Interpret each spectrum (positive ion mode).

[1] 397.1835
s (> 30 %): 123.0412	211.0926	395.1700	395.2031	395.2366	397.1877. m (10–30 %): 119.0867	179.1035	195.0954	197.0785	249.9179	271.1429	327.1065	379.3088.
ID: No confident formula. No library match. RT 13.8 min.

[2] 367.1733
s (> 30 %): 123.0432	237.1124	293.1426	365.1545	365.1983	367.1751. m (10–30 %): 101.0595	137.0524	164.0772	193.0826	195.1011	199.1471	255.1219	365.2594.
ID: Low-mass fragments fit 101.0595 C5H9O2+. No confident formula. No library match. RT 13.8 min.

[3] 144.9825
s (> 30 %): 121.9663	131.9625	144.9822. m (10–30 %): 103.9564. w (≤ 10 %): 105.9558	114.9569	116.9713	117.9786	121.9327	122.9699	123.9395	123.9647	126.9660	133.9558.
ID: Likely inorganic or metal-containing ion. RT 13.8 min.

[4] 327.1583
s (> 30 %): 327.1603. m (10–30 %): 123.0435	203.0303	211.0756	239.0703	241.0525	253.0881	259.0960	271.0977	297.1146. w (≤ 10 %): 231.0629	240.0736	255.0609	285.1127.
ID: Ion formula C20H23O4+; adduct and structure open. A better scan would help confirm this. RT 13.9 min.

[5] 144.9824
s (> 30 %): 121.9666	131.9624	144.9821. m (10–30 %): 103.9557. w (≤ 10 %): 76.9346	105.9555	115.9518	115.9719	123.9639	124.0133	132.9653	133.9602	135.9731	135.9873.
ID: Likely inorganic or metal-containing ion. RT 13.9 min.

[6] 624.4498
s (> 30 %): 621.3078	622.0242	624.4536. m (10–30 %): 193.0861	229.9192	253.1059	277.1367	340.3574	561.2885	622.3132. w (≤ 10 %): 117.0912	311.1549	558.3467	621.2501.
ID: Low-mass fragments fit 117.0912 C6H13O2+. No confident formula. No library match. RT 13.9 min.

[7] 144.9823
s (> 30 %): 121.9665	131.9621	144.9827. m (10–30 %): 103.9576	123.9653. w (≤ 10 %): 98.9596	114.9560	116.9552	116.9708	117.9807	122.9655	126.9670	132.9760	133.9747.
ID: Likely inorganic or metal-containing ion. RT 13.9 min.

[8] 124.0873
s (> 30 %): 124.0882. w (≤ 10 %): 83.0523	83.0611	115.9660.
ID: Best ion formula, uncertain: C6H10N3+. A better scan would help confirm this. RT 13.9 min.

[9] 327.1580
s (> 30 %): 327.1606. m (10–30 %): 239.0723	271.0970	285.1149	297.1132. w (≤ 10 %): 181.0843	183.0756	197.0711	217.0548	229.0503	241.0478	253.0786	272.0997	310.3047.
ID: Ion formula C20H23O4+; adduct and structure open. A better scan would help confirm this. RT 13.9 min.

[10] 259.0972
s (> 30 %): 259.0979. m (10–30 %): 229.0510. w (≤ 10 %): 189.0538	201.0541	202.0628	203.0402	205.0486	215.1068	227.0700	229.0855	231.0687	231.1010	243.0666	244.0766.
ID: Ion formula C15H15O4+; adduct and structure open. A better scan would help confirm this. RT 13.9 min.

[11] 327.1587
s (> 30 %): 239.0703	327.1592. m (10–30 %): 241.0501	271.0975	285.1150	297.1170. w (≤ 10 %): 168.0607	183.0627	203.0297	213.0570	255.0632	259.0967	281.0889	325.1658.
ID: Ion formula C20H23O4+; adduct and structure open. A better scan would help confirm this. RT 13.9 min.

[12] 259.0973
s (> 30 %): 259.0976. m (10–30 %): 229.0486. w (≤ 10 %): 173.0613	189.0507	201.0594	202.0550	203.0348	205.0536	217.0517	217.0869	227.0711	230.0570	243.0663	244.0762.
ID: Ion formula C15H15O4+; adduct and structure open. A better scan would help confirm this. RT 13.9 min.

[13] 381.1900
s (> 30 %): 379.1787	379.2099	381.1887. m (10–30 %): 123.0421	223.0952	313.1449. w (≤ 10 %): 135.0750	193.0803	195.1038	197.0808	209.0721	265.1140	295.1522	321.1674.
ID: Best ion formula, uncertain: C20H29O7+. A better scan would help confirm this. RT 14.0 min.

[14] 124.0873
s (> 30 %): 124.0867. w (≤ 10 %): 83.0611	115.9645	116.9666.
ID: Ion formula C6H10N3+; adduct and structure open. A better scan would help confirm this. RT 14.0 min.
Peaks: 83.0611 C4H7N2+ (loss of C2H3N); 124.0867 C6H10N3+ (precursor)

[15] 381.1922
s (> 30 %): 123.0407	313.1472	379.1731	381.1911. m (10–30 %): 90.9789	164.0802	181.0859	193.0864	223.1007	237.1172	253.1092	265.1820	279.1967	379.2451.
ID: Best ion formula, uncertain: C20H29O7+. A better scan would help confirm this. Some main peaks are unassigned, so the spectrum may be mixed. RT 14.0 min.

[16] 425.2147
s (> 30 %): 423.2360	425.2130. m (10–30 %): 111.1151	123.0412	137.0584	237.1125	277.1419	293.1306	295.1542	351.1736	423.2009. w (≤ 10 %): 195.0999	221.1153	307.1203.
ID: Best ion formula, uncertain: C20H34NaO8+. The call may need more than this one scan. RT 14.0 min.

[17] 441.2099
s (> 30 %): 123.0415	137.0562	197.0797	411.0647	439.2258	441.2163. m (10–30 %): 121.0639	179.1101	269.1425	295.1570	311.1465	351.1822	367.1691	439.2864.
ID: No confident formula. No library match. RT 14.0 min.

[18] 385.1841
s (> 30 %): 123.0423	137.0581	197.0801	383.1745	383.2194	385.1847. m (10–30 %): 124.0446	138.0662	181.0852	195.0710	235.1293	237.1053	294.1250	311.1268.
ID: Low-mass fragments fit 138.0662 C6H8N3O+. No confident formula. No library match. RT 14.1 min.

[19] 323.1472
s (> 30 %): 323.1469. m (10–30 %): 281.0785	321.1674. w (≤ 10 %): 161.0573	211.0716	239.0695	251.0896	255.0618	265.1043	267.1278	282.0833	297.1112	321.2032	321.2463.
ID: Best ion formula, uncertain: C15H24NaO6+. A better scan would help confirm this. RT 14.1 min.

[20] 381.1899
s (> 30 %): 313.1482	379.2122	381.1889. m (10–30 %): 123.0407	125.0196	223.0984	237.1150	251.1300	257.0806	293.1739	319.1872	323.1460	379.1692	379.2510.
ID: Best ion formula, uncertain: C20H29O7+. A better scan would help confirm this. Some main peaks are unassigned, so the spectrum may be mixed. RT 14.1 min.

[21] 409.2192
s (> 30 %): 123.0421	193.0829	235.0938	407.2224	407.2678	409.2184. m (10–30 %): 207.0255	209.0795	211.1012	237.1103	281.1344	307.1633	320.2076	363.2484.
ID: Best ion formula, uncertain: C20H34NaO7+. The call may need more than this one scan. RT 14.1 min.

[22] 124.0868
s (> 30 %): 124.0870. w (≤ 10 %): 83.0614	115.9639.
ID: Ion formula C6H10N3+; adduct and structure open. A better scan would help confirm this. RT 14.1 min.

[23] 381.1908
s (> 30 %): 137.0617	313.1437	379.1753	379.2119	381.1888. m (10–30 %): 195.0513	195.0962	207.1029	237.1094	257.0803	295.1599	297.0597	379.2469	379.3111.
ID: Best ion formula, uncertain: C20H29O7+. A better scan would help confirm this. Some main peaks are unassigned, so the spectrum may be mixed. RT 14.2 min.

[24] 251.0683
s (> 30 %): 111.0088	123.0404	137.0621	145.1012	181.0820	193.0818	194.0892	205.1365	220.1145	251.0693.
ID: Best ion formula, uncertain: C14H12NaO3+. This ion alone may not settle the call. RT 14.2 min.

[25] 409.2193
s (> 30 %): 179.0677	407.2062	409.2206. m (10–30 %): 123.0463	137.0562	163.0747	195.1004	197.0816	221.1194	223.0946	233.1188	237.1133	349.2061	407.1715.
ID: Best ion formula, uncertain: C20H34NaO7+. The call may need more than this one scan. RT 14.2 min.

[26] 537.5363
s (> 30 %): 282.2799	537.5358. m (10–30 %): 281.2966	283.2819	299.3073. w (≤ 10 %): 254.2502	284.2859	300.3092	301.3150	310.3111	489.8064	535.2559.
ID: Best ion formula, uncertain: C34H69N2O2+. A better scan would help confirm this. RT 14.2 min.
Candidates for C34H68N2O2 [M+H]+, with the chance of each: N-[2-(hexadecanoylamino)ethyl]hexadecanamide, CCCCCCCCCCCCCCCC(=O)NCCNC(=O)CCCCCCCCCCCCCCC (15%); 2-hexyl-N-[2-(2-hexyldecanoylamino)ethyl]decanamide, CCCCCCCCC(CCCCCC)C(=O)NCCNC(=O)C(CCCCCC)CCCCCCCC (3%); other (82%)
Peaks: 282.2799 C18H36NO+; 537.5358 C34H69N2O2+ (precursor)

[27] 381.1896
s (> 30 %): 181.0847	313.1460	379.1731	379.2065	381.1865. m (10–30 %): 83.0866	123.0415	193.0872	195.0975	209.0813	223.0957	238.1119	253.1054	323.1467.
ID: No confident formula. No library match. RT 14.2 min.

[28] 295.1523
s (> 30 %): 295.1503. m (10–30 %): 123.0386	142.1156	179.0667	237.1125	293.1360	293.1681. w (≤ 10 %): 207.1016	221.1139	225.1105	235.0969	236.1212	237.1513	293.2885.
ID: No confident formula. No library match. RT 14.2 min.

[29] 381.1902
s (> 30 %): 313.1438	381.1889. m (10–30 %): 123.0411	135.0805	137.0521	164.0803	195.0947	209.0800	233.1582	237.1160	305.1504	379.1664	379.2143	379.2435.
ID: Best ion formula, uncertain: C20H29O7+. A better scan would help confirm this. RT 14.2 min.

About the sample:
Species: Citrus sinensis
MS platform: maXis 4G
Preparation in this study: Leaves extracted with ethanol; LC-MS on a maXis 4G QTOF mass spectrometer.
Material: leaf
Extract: ethanol
Method: maXis 4G LC-MS
Title: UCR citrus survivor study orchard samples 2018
